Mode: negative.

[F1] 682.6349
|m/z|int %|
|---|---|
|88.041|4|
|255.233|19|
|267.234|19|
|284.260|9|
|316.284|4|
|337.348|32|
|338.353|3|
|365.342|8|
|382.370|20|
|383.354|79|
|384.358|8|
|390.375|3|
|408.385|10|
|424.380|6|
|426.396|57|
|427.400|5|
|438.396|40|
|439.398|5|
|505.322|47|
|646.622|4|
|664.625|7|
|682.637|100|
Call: Tentatively the lipid Cer 42:0;O4 (C42H85NO5, [M-H]-). Estimated probability 0.59. The spectrum may be mixed. RT 419 s. Collision energy 30.
Fragment ions: 88.041: C3H6NO2- | 255.233: C16H31O2- | 267.234: C17H31O2- | 284.260: C17H34NO2- | 337.348: C23H45O- | 365.342: C24H45O2- | 382.370: C24H48NO2- | 383.354: C24H47O3- | 408.385: C26H50NO2- | 424.380: C26H50NO3- | 426.396: C26H52NO3- | 438.396: C27H52NO3- | 664.625: C42H82NO4- loss of H2O | 682.637: C42H84NO5- precursor

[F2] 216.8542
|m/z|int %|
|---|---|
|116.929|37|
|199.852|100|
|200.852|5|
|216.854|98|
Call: Reads as inorganic or metal-containing ion. Estimated probability 0.80. RT 416 s. Collision energy 30.

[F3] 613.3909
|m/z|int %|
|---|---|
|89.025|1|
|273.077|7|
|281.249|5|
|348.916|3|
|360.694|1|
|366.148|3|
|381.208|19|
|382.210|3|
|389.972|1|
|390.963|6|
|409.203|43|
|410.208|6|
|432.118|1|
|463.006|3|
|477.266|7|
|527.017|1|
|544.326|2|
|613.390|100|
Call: Best ion formula, uncertain: C40H53O5-. Estimated probability 0.66. RT 418 s. Collision energy 30.
Fragment ions: 273.077: C15H13O5- | 281.249: C18H33O2- | 381.208: C24H29O4- | 409.203: C25H29O5- | 477.266: C30H37O5- | 613.390: C40H53O5- precursor

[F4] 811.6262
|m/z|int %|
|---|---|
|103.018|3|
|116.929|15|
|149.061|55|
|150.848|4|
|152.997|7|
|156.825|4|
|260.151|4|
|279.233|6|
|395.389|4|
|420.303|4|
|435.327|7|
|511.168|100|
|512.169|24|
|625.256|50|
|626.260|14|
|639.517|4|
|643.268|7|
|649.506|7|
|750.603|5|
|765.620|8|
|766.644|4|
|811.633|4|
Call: Best ion formula, uncertain: C54H83O5-. Some main peaks are unassigned, so the spectrum may be mixed. RT 420 s. Collision energy 30.

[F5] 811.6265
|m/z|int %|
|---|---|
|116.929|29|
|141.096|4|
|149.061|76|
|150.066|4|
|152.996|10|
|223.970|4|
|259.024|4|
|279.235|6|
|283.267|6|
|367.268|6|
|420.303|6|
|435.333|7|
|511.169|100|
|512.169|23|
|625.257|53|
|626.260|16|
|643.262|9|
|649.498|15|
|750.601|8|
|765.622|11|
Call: Best ion formula, uncertain: C54H83O5-. Some main peaks are unassigned, so the spectrum may be mixed. RT 416 s. Collision energy 30.

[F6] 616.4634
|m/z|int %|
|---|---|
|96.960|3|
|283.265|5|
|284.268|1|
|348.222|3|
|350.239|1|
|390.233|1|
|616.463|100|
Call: Likely formula C34H67NO6S ([M-H]-, ion C34H66NO6S-). Estimated probability 0.82. RT 419 s. Collision energy 30.
Fragment ions: 96.960: HO4S- | 283.265: C18H35O2- | 348.222: C17H34NO4S- | 350.239: C17H36NO4S- | 390.233: C19H36NO5S- | 616.463: C34H66NO6S- precursor
Structure candidates for C34H67NO6S [M-H]-, most likely first: Flavocristamide A, CC(C)CCCCCCCCCC=CC(O)C(CS(=O)(=O)O)NC(=O)CC(O)CCCCCCCCCCCC(C)C, p=0.49 | CCCCCCCCCCCCC=CC(O)C(CS(=O)(=O)O)NC(=O)C(O)CCCCCCCCCCCCCCC, p=0.08 | other, p=0.43

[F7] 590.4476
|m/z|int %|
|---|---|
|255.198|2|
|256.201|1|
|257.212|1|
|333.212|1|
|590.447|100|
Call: The ion is C32H64NO6S-. This scan alone may not settle the call. Estimated probability 0.92. RT 418 s. Collision energy 30.
Fragment ions: 255.198: C15H27O3- | 257.212: C15H29O3- | 333.212: C17H33O4S- | 590.447: C32H64NO6S- precursor
Structure candidates for C32H65NO6S [M-H]-, most likely first: CC(C)CCCCCCCCCCCC(O)C(CS(=O)(=O)O)NC(=O)C(O)CCCCCCCCCCC(C)C, p=0.30 | CCCCCCCCCCCCCCC(O)C(CS(=O)(=O)O)NC(=O)C(O)CCCCCCCCCCCCC, p=0.15 | other, p=0.55

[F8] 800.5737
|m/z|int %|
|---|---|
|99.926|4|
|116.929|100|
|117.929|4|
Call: Best ion formula, uncertain: C44H80NO11-. What was isolated is the M+2 isotope of that ion. RT 421 s. Collision energy 30.

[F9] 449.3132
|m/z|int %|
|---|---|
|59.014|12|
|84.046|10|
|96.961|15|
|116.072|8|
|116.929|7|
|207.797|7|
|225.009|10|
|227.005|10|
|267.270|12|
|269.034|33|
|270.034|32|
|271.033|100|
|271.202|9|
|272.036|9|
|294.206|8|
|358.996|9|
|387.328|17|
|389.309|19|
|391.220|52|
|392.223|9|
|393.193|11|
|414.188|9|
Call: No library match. No formula scored well. RT 419 s. Collision energy 30.

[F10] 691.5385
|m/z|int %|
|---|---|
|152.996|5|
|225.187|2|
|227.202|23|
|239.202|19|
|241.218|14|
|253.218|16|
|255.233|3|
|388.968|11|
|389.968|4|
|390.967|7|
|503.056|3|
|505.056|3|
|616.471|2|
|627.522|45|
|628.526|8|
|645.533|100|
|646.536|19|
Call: Reads as inorganic or metal-containing ion. Estimated probability 0.80. RT 417 s. Collision energy 30.

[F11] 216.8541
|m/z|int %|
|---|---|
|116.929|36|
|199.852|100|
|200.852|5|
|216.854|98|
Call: Reads as inorganic or metal-containing ion. Estimated probability 0.80. RT 420 s. Collision energy 30.

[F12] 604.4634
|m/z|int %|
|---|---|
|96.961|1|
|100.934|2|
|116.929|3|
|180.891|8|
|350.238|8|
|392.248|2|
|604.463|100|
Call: Likely formula C33H67NO6S ([M-H]-, ion C33H66NO6S-). RT 416 s. Collision energy 30.

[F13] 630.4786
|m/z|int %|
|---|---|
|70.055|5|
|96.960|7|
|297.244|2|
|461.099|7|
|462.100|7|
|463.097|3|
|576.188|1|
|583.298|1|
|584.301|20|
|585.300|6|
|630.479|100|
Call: Best ion formula, uncertain: C35H68NO6S-. RT 419 s. Collision energy 30.

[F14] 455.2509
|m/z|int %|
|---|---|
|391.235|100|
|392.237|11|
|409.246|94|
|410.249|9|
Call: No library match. No formula scored well. Precursor loses CH2O2 to 409.246, CH2O2 + H2O to 391.235. RT 419 s. Collision energy 30.

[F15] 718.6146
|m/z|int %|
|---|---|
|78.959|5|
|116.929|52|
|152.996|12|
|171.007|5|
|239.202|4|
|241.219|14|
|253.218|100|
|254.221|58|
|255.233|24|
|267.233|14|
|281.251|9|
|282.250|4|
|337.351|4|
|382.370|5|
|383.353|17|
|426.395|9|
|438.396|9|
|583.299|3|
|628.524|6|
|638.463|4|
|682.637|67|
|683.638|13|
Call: Likely formula C42H85NO5 ([M+Cl]-, ion C42H85ClNO5-). This scan alone may not settle the call. Estimated probability 0.77. RT 418 s. Collision energy 30.
Fragment ions: 78.959: CClO2- | 152.996: C4H6ClO4- | 171.007: C4H8ClO5- | 239.202: C15H27O2- | 241.219: C15H29O2- | 253.218: C16H29O2- | 255.233: C16H31O2- | 267.233: C17H31O2- | 382.370: C24H48NO2- | 383.353: C24H47O3- | 426.395: C26H52NO3- | 682.637: C42H84NO5- loss of HCl

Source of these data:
Organism or sample type: Staphylococcus xylosus
MS platform: Thermo Orbitrap Exploris 120
Study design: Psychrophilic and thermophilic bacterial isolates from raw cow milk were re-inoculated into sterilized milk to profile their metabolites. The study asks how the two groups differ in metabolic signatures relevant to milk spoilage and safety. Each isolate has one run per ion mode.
Preparation in this study: Milk culture extracted with methanol and methyl tert-butyl ether, filtered 0.22 um; reversed-phase UHPLC (HSS T3) on Orbitrap, full scan m/z 70-1050, positive and negative ESI; Compound Discoverer.
Material: sterilized milk culture
Group: psychrophile
Method: negative ion mode
Treatment: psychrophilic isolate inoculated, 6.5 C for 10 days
Strain: isolate E63
Dataset: Community structure and metabolite profiles of psychrophiles and thermophiles in bovine raw milk from arid inland areas
Repository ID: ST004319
